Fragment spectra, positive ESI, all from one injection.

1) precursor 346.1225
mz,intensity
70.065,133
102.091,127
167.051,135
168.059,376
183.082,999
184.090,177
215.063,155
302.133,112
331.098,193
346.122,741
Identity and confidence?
Losses from the precursor: CO2 to 302.133. By mass alone: 102.091 C5H12NO+, 70.065 C4H8N+. Candidate ion formulas, none certain: C17H20N3O3S+, score 0.38. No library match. Observed at 0.9 min.

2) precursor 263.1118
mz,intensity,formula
70.065,192,C4H8N+ (C6H8N3NaO3 lost)
72.081,191,C4H10N+ (C6H6N3NaO3 lost)
84.045,208,C4H6NO+ (C6H10N3NaO2 lost)
86.096,926,C5H12N+ (C5H4N3NaO3 lost)
87.100,160,
95.060,216,C5H7N2+ (C5H9N2NaO3 lost)
120.081,276,C8H10N+ (C2H6N3NaO3 lost)
132.102,192,C6H14NO2+ (C4H2N3NaO lost)
137.045,110,C5H5N4O+ (C5H11NaO2 lost)
263.111,999,precursor
Identity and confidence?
Best ion formula, uncertain: C10H16N4NaO3+. This ion alone may not settle the call. Observed at 1.1 min.

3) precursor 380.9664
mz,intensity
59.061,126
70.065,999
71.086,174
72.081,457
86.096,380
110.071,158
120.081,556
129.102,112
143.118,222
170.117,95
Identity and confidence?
By mass alone: 170.117 C9H16NO2+, 143.118 C7H15N2O+, 129.102 C6H13N2O+, 120.081 C8H10N+, 110.071 C5H8N3+, 86.096 C5H12N+, 72.081 C4H10N+, 71.086 C5H11+, 70.065 C4H8N+, 59.061 C2H7N2+. Formula: undetermined. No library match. Observed at 2.9 min.

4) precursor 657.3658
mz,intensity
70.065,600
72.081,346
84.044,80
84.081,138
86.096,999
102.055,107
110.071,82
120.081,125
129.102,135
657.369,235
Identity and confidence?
By mass alone: 129.102 C6H13N2O+, 120.081 C8H10N+, 110.071 C5H8N3+, 102.055 C4H8NO2+, 86.096 C5H12N+, 84.081 C5H10N+, 84.044 C4H6NO+, 72.081 C4H10N+, 70.065 C4H8N+. Formula: undetermined. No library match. Observed at 3.2 min.

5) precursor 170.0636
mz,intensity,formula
99.026,161,C5H7S+ (C3H5NO lost)
107.073,76,C7H9N+•
109.076,40,
110.096,41,C7H12N+ (COS lost)
124.087,264,
139.045,201,C7H9NS+•
140.053,249,C7H10NS+ (CH2O lost)
152.053,184,C8H10NS+ (H2O lost)
152.144,32,
170.063,999,precursor
Annotation?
Composition C8H12NOS+; not identified further. Observed at 0.8 min.

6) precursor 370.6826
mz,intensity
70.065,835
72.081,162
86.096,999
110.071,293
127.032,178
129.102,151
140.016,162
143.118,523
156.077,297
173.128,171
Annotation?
By mass alone: 156.077 C6H10N3O2+, 143.118 C7H15N2O+, 129.102 C6H13N2O+, 110.071 C5H8N3+, 86.096 C5H12N+, 72.081 C4H10N+, 70.065 C4H8N+. Formula: undetermined. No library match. Observed at 2.5 min.

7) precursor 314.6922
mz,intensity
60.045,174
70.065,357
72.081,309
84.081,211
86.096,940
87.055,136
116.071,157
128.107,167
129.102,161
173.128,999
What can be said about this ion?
By mass alone: 87.055 C3H7N2O+, 86.096 C5H12N+, 84.081 C5H10N+, 72.081 C4H10N+, 70.065 C4H8N+, 60.045 C2H6NO+. Formula: undetermined. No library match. Observed at 2.1 min.

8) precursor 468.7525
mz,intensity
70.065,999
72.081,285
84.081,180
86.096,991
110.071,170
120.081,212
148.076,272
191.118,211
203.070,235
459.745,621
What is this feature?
By mass alone: 120.081 C8H10N+, 110.071 C5H8N3+, 86.096 C5H12N+, 84.081 C5H10N+, 72.081 C4H10N+, 70.065 C4H8N+. Formula: undetermined. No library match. Observed at 2.7 min.

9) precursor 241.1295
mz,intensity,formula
70.065,208,C4H8N+ (C6H9N3O3 lost)
72.081,68,C4H10N+ (C6H7N3O3 lost)
84.081,96,C5H10N+ (C5H7N3O3 lost)
86.097,121,C5H12N+ (C5H5N3O3 lost)
95.060,72,C5H7N2+ (C5H10N2O3 lost)
110.071,79,C5H8N3+ (C5H9NO3 lost)
125.071,82,C6H9N2O+ (C4H8N2O2 lost)
154.925,77,
181.097,999,C9H13N2O2+ (CH4N2O lost)
Which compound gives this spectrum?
Ion C10H17N4O3+, likely [M+H]+ of C10H16N4O3; structure open. Observed at 1.1 min.

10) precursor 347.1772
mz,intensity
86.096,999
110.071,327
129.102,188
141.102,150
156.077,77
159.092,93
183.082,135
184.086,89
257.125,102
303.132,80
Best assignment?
By mass alone: 159.092 C10H11N2+, 141.102 C7H13N2O+, 129.102 C6H13N2O+, 110.071 C5H8N3+, 86.096 C5H12N+. Formula: undetermined. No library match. Observed at 0.7 min.

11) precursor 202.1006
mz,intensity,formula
60.081,270,C3H10N+ (C5H6N2OS lost)
70.065,70,C4H8N+ (C4H8N2OS lost)
71.060,46,C3H7N2+ (C5H9NOS lost)
102.091,61,C5H12NO+ (C3H4N2S lost)
115.032,99,C4H7N2S+ (C4H9NO lost)
123.079,44,C6H9N3+•
128.040,56,
143.027,343,C5H7N2OS+ (C3H9N lost)
187.135,50,
202.100,999,precursor
Annotation?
Best ion formula, uncertain: C8H16N3OS+. Observed at 0.8 min.

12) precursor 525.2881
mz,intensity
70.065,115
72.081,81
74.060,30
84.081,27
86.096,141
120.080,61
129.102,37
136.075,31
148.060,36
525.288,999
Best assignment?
By mass alone: 129.102 C6H13N2O+, 120.080 C8H10N+, 86.096 C5H12N+, 84.081 C5H10N+, 74.060 C3H8NO+, 72.081 C4H10N+, 70.065 C4H8N+. Formula: undetermined. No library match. Observed at 2.9 min.

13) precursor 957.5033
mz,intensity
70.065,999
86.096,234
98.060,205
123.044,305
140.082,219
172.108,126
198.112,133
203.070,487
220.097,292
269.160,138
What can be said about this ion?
By mass alone: 140.082 C6H10N3O+, 123.044 C7H7O2+, 98.060 C5H8NO+, 86.096 C5H12N+, 70.065 C4H8N+. Formula: undetermined. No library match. Observed at 3.5 min.

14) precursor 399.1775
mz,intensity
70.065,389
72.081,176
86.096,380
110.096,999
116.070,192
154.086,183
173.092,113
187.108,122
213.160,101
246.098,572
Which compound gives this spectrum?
By mass alone: 173.092 C7H13N2O3+, 154.086 C8H12NO2+, 116.070 C5H10NO2+, 110.096 C7H12N+, 86.096 C5H12N+, 72.081 C4H10N+, 70.065 C4H8N+. Candidate ion formulas, none certain: C19H23N6O4+, score 0.32. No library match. Observed at 2.4 min.

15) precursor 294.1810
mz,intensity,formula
84.081,999,C5H10N+
86.096,99,C5H12N+
110.071,40,
120.081,100,C8H10N+ (C7H14N2O3 lost)
127.112,37,
129.102,251,C6H13N2O+ (C9H11NO2 lost)
130.086,62,C6H12NO2+ (C9H12N2O lost)
147.112,117,C6H15N2O2+ (C9H9NO lost)
277.154,78,C15H21N2O3+ (NH3 lost)
294.181,184,precursor
Annotation?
[M+H]+ of C15H23N3O3; a weak lead is Lysylphenylalanine, NCCCCC(N)C(=O)NC(Cc1ccccc1)C(=O)O or something close to it. Observed at 2.0 min.
Candidates for C15H23N3O3 [M+H]+, with the chance of each: Lysylphenylalanine, NCCCCC(N)C(=O)NC(Cc1ccccc1)C(=O)O: 0.35 | phenylalanyllysine, NCCCCC(NC(=O)C(N)Cc1ccccc1)C(=O)O: 0.06 | not listed: 0.59

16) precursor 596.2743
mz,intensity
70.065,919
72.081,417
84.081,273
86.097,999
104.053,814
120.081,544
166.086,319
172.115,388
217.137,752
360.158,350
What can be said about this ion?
By mass alone: 166.086 C9H12NO2+, 120.081 C8H10N+, 86.097 C5H12N+, 84.081 C5H10N+, 72.081 C4H10N+, 70.065 C4H8N+. Formula: undetermined. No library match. Observed at 3.3 min.

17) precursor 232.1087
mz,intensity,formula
70.065,70,C4H8N+ (C8H6N2O2 lost)
86.096,63,
110.071,999,C5H8N3+ (C7H6O2 lost)
120.081,41,C8H10N+ (C4H4N2O2 lost)
122.071,50,C6H8N3+ (C6H6O2 lost)
135.044,61,C8H7O2+ (C4H7N3 lost)
153.078,56,
160.112,45,C11H14N+ (CN2O2 lost)
173.070,48,C10H9N2O+ (C2H5NO lost)
232.108,835,precursor
Best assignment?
Ion C12H14N3O2+, likely [M+H]+ of C12H13N3O2; structure open. Class: Benzodioxoles. This scan alone may not settle the call. Observed at 2.0 min.
Candidates for C12H13N3O2 [M+H]+, with the chance of each: Preclathridine A, Cn1cc(Cc2ccc3c(c2)OCO3)nc1N: 0.31 | 4-(1,3-benzodioxol-5-ylmethyl)-5-methyl-1H-imidazol-2-amine, Cc1[nH]c(N)nc1Cc1ccc2c(c1)OCO2: 0.19 | not listed: 0.50

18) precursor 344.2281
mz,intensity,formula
70.065,290,
72.081,165,
84.081,131,
86.096,428,
89.060,999,C4H9O2+
98.096,165,
129.102,149,
133.086,585,C6H13O3+
177.112,143,C8H17O4+ (C6H17NO4 lost)
327.201,239,C14H31O8+ (NH3 lost)
What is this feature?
Composition C14H34NO8+; not identified further. Class: Organooxygen compounds. This scan alone may not settle the call. Observed at 2.3 min.

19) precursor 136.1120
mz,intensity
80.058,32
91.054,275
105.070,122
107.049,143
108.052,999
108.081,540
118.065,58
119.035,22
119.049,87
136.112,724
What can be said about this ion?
Best ion formula, uncertain: C9H14N+. Observed at 1.0 min.

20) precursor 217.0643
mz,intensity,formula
70.065,128,C4H8N+ (C4H5NO3S lost)
116.016,350,C4H6NOS+ (C4H7NO2 lost)
129.048,384,C5H9N2S+ (C3H4O3 lost)
139.032,292,C6H7N2S+ (C2H6O3 lost)
141.048,196,C6H9N2S+ (C2H4O3 lost)
157.043,654,C6H9N2OS+ (C2H4O2 lost)
171.058,742,C7H11N2OS+ (CH2O2 lost)
185.038,999,C7H9N2O2S+ (CH4O lost)
199.053,274,C8H11N2O2S+ (H2O lost)
217.064,500,precursor
What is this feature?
Ion C8H13N2O3S+, likely [M+H]+ of C8H12N2O3S; structure open. Observed at 2.2 min.
Candidates for C8H12N2O3S [M+H]+, with the chance of each: COCC(Nc1nc(C)cs1)C(=O)O: 0.18 | not listed: 0.82

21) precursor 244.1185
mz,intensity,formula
70.065,387,C4H8N+ (C7H10O5 lost)
84.081,999,C5H10N+ (C6H8O5 lost)
86.096,329,C5H12N+ (C6H6O5 lost)
129.102,214,
142.050,503,C6H8NO3+ (C5H10O2 lost)
169.086,453,C9H13O3+ (C2H5NO2 lost)
185.037,232,
198.112,880,C10H16NO3+ (CH2O2 lost)
198.168,246,
244.117,542,precursor
What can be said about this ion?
Ion C11H18NO5+, likely [M+H]+ of C11H17NO5; structure open. Observed at 1.0 min.

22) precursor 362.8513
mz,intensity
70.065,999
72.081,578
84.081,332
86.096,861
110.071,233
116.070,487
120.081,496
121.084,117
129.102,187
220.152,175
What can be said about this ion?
By mass alone: 129.102 C6H13N2O+, 120.081 C8H10N+, 116.070 C5H10NO2+, 110.071 C5H8N3+, 86.096 C5H12N+, 84.081 C5H10N+, 72.081 C4H10N+, 70.065 C4H8N+. Formula: undetermined. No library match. Observed at 2.7 min.

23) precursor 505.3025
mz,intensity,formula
70.065,851,C4H8N+
72.081,362,C4H10N+
86.096,999,C5H12N+
116.071,413,C5H10NO2+
120.081,334,C8H10N+
129.102,234,C6H13N2O+
136.076,317,C8H10NO+
199.180,192,C11H23N2O+
261.123,370,C14H17N2O3+
279.133,179,C14H19N2O4+
Identity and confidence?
Ion C26H41N4O6+, likely [M+H]+ of C26H40N4O6; structure open. Class: Polypeptides. Observed at 3.0 min.

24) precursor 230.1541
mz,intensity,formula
60.081,46,C3H10N+ (C12H10O lost)
70.065,73,C4H8N+ (C11H12O lost)
86.096,14,C5H12N+ (C10H8O lost)
127.032,123,
133.088,12,
146.096,103,C10H12N+ (C5H8O lost)
186.106,53,
202.159,182,C14H20N+ (CO lost)
221.195,21,
230.153,999,precursor
Identity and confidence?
Best ion formula, uncertain: C15H20NO+. Observed at 2.4 min.

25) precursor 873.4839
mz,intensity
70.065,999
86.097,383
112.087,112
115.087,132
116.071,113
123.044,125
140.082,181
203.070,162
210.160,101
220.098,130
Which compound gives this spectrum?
By mass alone: 140.082 C6H10N3O+, 123.044 C7H7O2+, 116.071 C5H10NO2+, 115.087 C5H11N2O+, 112.087 C5H10N3+, 86.097 C5H12N+, 70.065 C4H8N+. Formula: undetermined. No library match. Observed at 3.3 min.

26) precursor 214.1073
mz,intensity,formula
70.065,149,C4H8N+ (C6H8O4 lost)
72.081,57,C4H10N+ (C6H6O4 lost)
84.081,56,C5H10N+ (C5H6O4 lost)
86.097,90,C5H12N+ (C5H4O4 lost)
126.091,999,C7H12NO+ (C3H4O3 lost)
129.102,107,
137.060,116,C8H9O2+ (C2H7NO2 lost)
154.086,187,C8H12NO2+ (C2H4O2 lost)
155.070,118,C8H11O3+ (C2H5NO lost)
172.097,64,C8H14NO3+ (C2H2O lost)
Annotation?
Ion C10H16NO4+, likely [M+H]+ of C10H15NO4; structure open. Observed at 1.3 min.

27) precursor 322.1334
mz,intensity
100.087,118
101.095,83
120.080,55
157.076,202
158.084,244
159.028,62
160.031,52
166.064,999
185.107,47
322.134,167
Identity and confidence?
Candidate ion formulas, none certain: C22H16N3+, score 0.85; C14H20N5O2S+, score 0.09. Top candidate: [M+H]+ of C22H15N3. Assuming C22H16N3+: peaks explained: 166.064 C12H8N+, 157.076 C10H9N2+. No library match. Observed at 1.5 min.

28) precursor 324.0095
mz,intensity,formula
70.065,289,C4H8N+
86.096,395,
120.081,171,C8H10N+
136.075,206,C8H10NO+ (C3HBrN4O lost)
202.085,999,C10H10N4O+•
245.090,515,C11H11N5O2+•
264.961,310,C10H6BrN2O2+ (CH5N3 lost)
294.982,246,C10H8BrN4O2+ (CH3N lost)
306.982,203,C11H8BrN4O2+ (NH3 lost)
324.009,948,precursor
What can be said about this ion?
Ion C11H11BrN5O2+, likely [M+H]+ of C11H10BrN5O2; structure open. Observed at 2.3 min.
Candidates for C11H10BrN5O2 [M+H]+, with the chance of each: 10Z-Hymenialdisine, NC1=NC(=O)C(=C2CCNC(=O)c3[nH]c(Br)cc32)N1: 0.30 | Nc1nc(O)c(C2=CCNC(=O)c3[nH]cc(Br)c32)[nH]1: 0.14 | not listed: 0.56

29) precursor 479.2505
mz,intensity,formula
60.045,86,C2H6NO+
70.065,330,C4H8N+
86.096,646,C5H12N+
116.071,837,C5H10NO2+
136.076,886,C8H10NO+
185.092,136,C8H13N2O3+
203.102,999,C8H15N2O4+
249.159,504,C14H21N2O2+
277.154,191,C15H21N2O3+
364.187,115,C18H26N3O5+ (C5H9NO2 lost)
Which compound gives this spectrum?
Ion C23H35N4O7+, likely [M+H]+ of C23H34N4O7; structure open. This scan alone may not settle the call. Observed at 2.3 min.

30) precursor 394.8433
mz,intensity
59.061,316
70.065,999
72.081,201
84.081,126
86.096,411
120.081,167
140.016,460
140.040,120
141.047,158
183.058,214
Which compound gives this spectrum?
By mass alone: 120.081 C8H10N+, 86.096 C5H12N+, 84.081 C5H10N+, 72.081 C4H10N+, 70.065 C4H8N+, 59.061 C2H7N2+. Formula: undetermined. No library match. Observed at 2.5 min.

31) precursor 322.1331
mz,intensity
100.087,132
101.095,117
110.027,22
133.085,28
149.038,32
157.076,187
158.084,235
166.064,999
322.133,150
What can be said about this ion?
By mass alone: 157.076 C10H9N2+, 100.087 C4H10N3+. Candidate ion formulas, none certain: C14H20N5O2S+, score 0.37. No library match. Observed at 1.9 min.

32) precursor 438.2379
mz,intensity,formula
70.065,602,C4H8N+
72.081,162,C4H10N+
84.081,120,C5H10N+
86.096,407,C5H12N+
88.039,168,C3H6NO2+
110.071,192,C5H8N3+
120.081,179,C8H10N+
129.102,127,C6H13N2O+
175.119,176,
438.239,999,precursor
What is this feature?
[M+H]+ of C25H31N3O4; a weak lead is Lunarine, O=C1CCC23C=CC(=O)NCCCCNCCCNC(=O)C=Cc4ccc(c2c4)OC3C1 or something close to it. This scan alone may not settle the call. Observed at 2.7 min.
Candidates for C25H31N3O4 [M+H]+, with the chance of each: Lunarine, O=C1CCC23C=CC(=O)NCCCCNCCCNC(=O)C=Cc4ccc(c2c4)OC3C1: 0.30 | O=C1CCC23C=CC(=O)NCCCNCCCCNC(=O)C=Cc4ccc(c2c4)OC3C1: 0.09 | not listed: 0.61

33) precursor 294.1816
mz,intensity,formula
70.065,89,C4H8N+
84.081,999,C5H10N+
86.096,81,C5H12N+
101.107,59,C5H13N2+ (C10H11NO3 lost)
120.081,102,C8H10N+ (C7H14N2O3 lost)
126.022,70,
129.102,252,C6H13N2O+ (C9H11NO2 lost)
147.112,87,C6H15N2O2+ (C9H9NO lost)
277.155,83,C15H21N2O3+ (NH3 lost)
294.181,83,precursor
What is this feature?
[M+H]+ of C15H23N3O3; a weak lead is Lysylphenylalanine, NCCCCC(N)C(=O)NC(Cc1ccccc1)C(=O)O or something close to it. Class: Carboxylic acids and derivatives. Observed at 2.5 min.
Candidates for C15H23N3O3 [M+H]+, with the chance of each: Lysylphenylalanine, NCCCCC(N)C(=O)NC(Cc1ccccc1)C(=O)O: 0.34 | phenylalanyllysine, NCCCCC(NC(=O)C(N)Cc1ccccc1)C(=O)O: 0.06 | not listed: 0.60

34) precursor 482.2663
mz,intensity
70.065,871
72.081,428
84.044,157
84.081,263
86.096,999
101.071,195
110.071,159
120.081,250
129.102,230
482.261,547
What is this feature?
By mass alone: 129.102 C6H13N2O+, 120.081 C8H10N+, 110.071 C5H8N3+, 101.071 C4H9N2O+, 86.096 C5H12N+, 84.081 C5H10N+, 84.044 C4H6NO+, 72.081 C4H10N+, 70.065 C4H8N+. Formula: undetermined. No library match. Observed at 2.8 min.

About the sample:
Source given for the study: environmental samples
Acquired on: Q Exactive
Sample: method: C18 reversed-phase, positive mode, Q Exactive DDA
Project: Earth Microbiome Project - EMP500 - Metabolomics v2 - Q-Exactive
